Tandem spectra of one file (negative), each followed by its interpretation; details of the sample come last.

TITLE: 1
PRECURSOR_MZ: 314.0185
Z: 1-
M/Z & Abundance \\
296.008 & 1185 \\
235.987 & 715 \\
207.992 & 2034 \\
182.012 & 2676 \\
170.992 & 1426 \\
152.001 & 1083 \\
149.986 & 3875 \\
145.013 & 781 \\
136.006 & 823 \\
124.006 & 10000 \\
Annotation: Composition C8H12NO10S-; not identified further. This scan alone may not settle the call. tR 9.3 min. CE 35.

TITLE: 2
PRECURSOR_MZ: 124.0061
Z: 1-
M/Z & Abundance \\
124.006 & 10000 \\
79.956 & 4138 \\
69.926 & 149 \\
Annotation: Reads as inorganic or metal-containing ion. This scan alone may not settle the call. tR 9.1 min. CE 35.

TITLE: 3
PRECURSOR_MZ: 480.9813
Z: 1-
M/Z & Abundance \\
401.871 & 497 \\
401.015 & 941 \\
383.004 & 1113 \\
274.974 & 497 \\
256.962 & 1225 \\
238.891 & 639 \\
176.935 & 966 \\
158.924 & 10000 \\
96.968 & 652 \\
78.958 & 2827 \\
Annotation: Tentatively TTP, Cc1cn(C2CC(O)C(COP(=O)(O)OP(=O)(O)OP(=O)(O)O)O2)c(=O)[nH]c1=O (C10H17N2O14P3, [M-H]-). Much of the strong signal is not assigned to this ion. tR 9.3 min. CE 35.

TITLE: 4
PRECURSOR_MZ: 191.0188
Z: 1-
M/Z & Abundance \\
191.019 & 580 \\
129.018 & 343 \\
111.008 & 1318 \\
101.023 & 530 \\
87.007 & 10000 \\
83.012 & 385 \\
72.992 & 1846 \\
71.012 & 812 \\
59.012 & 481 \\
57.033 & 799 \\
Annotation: Composition C6H7O7-; not identified further. tR 9.3 min. CE 35.

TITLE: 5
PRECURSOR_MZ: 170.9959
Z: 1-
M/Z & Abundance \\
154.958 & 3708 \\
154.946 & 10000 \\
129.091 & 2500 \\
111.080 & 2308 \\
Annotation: Reads as inorganic or metal-containing ion. The spectrum may be mixed. tR 9.2 min. CE 35.

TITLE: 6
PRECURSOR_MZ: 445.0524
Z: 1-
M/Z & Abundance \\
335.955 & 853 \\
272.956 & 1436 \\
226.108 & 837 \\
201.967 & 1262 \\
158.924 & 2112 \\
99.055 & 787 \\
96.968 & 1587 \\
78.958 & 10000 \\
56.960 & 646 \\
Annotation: Likely Cdp-ethanolamine, NCCOP(=O)(O)OP(=O)(O)OCC1OC(n2ccc(N)nc2=O)C(O)C1O (C11H20N4O11P2, [M-H]-). tR 9.7 min. CE 35.

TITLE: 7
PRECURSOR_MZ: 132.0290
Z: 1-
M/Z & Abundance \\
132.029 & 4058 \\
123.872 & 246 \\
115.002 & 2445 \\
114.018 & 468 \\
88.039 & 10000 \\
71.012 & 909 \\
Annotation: Neutral losses: NH3 to 115.002, CO2 to 88.039. No confident formula. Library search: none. tR 8.9 min. CE 35.

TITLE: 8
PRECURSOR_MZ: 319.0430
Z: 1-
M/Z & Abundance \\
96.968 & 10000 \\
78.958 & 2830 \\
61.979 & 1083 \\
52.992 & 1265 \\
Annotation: Composition C8H16O11P-; not identified further. This scan alone may not settle the call. tR 9.5 min. CE 35.

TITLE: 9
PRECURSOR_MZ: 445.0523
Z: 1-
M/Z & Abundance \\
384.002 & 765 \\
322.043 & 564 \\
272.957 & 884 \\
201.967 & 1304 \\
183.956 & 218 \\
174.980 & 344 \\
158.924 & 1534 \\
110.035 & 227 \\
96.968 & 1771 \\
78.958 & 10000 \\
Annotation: Likely Cdp-ethanolamine, NCCOP(=O)(O)OP(=O)(O)OCC1OC(n2ccc(N)nc2=O)C(O)C1O (C11H20N4O11P2, [M-H]-). tR 9.2 min. CE 35.

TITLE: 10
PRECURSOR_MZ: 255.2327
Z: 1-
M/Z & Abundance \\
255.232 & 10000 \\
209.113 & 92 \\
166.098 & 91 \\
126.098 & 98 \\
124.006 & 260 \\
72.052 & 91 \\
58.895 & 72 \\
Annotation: Best ion formula, uncertain: C16H31O2-. tR 9.0 min. CE 35.

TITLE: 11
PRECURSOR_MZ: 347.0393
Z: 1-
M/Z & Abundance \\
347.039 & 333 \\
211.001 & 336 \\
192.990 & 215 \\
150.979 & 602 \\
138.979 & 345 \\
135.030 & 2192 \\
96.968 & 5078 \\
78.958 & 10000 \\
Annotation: Best ion formula, uncertain: C10H12N4O8P-. This scan alone may not settle the call. tR 8.9 min. CE 35.

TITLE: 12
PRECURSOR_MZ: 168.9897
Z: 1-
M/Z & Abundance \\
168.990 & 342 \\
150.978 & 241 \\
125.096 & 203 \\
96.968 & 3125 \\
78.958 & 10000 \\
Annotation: Composition C3H6O6P-; not identified further. tR 9.4 min. CE 35.

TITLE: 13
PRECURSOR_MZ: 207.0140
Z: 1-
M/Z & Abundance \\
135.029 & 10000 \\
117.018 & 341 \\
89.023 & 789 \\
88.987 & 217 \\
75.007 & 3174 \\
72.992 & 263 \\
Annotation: Best ion formula, uncertain: C6H7O8-. This scan alone may not settle the call. tR 9.7 min. CE 35.

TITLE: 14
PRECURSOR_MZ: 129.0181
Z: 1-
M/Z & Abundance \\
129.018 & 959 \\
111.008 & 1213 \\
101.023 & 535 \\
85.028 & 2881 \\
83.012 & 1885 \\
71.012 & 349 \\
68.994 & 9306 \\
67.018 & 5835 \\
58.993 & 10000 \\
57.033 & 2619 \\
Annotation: Neutral losses: H2O to 111.008, CO2 to 85.028, CH2O2 to 83.012. No confident formula. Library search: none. tR 9.0 min. CE 35.

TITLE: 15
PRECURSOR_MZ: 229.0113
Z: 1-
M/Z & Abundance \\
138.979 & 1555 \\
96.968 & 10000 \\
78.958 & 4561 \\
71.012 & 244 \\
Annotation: Composition C5H10O8P-; not identified further. This scan alone may not settle the call. tR 9.0 min. CE 35.

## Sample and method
Species: Mus musculus
Mass spectrometer: Thermo Q Exactive Orbitrap
This injection: genotype: Akita diabetic dam; health: diabetic pregnancy (hyperglycemic); time: embryonic day 12; material: fetal heart; treatment: 13C-glucose infusion of dam for 3 hours; chromatography: HILIC; SeQuant ZIC-HILIC (150 x 2.1mm,5um)
Data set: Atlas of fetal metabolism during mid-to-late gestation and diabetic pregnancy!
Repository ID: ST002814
